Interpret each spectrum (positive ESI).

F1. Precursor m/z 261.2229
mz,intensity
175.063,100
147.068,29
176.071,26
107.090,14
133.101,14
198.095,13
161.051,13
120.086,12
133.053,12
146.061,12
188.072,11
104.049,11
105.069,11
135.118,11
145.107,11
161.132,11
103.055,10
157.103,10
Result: Tentative composition C18H29O+. This scan alone may not settle the call. Some main peaks are unassigned, so the spectrum may be mixed. Retention 6.9 min.

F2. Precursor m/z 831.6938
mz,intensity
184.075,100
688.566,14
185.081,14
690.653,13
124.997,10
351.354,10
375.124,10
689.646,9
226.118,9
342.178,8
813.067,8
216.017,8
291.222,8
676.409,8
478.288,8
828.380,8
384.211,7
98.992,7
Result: Tentative composition C47H96N2O7P+. Retention 7.0 min.

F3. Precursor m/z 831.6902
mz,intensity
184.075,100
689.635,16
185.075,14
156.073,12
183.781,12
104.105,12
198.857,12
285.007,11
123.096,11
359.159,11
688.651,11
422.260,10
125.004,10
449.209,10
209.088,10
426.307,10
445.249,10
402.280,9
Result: Tentative composition C47H96N2O7P+. Retention 7.1 min.

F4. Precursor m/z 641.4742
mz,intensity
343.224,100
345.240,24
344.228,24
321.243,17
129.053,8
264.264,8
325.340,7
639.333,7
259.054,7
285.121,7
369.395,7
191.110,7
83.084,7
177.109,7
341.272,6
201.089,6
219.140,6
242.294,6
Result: Tentative composition C38H66NaO6+. Retention 7.8 min.

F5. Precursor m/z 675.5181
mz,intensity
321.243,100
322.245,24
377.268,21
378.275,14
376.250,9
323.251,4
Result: Tentative composition C39H72NaO7+. Retention 7.9 min.

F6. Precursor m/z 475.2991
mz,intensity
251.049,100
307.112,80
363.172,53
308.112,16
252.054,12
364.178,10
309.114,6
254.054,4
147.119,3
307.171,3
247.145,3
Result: Fragments: 363.172 C20H28O4P+, 307.112 C16H20O4P+. Ion C28H44O4P+, likely [M+H]+ of C28H43O4P; structure open. Retention 8.2 min.
Ranked candidates for C28H43O4P [M+H]+: 30% bis(2,4-ditert-butylphenyl) hydrogen phosphate, CC(C)(C)c1ccc(OP(=O)(O)Oc2ccc(C(C)(C)C)cc2C(C)(C)C)c(C(C)(C)C)c1; 7% bis(2,6-ditert-butylphenyl) hydrogen phosphate, CC(C)(C)c1cccc(C(C)(C)C)c1OP(=O)(O)Oc1c(C(C)(C)C)cccc1C(C)(C)C; 4% CC(C)(C)CC(C)(C)c1ccc(OP(=O)(O)Oc2ccc(C(C)(C)CC(C)(C)C)cc2)cc1; 3% bis(3,5-ditert-butylphenyl) hydrogen phosphate, CC(C)(C)c1cc(OP(=O)(O)Oc2cc(C(C)(C)C)cc(C(C)(C)C)c2)cc(C(C)(C)C)c1; 56% other

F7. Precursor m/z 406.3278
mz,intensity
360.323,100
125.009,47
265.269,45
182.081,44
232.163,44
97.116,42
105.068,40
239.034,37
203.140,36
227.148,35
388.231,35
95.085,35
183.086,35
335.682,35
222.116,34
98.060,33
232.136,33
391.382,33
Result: Neutral losses: CH2O2 to 360.323. Retention 9.1 min.

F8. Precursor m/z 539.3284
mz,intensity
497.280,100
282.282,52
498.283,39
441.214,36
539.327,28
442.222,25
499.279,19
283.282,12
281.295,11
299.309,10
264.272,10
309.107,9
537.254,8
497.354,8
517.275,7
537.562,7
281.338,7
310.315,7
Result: Tentative composition C31H49NaO4P+. Another ion of the same compound would help confirm this. Retention 10.4 min.

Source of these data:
Study organism: Homo sapiens
MS platform: maXis
Preparation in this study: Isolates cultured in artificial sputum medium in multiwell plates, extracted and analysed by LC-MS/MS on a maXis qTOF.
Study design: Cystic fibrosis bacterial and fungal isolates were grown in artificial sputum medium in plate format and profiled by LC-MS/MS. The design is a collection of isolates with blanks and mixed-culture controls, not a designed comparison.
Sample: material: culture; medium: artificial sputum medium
Project: CF Strains ASM Media
Accession: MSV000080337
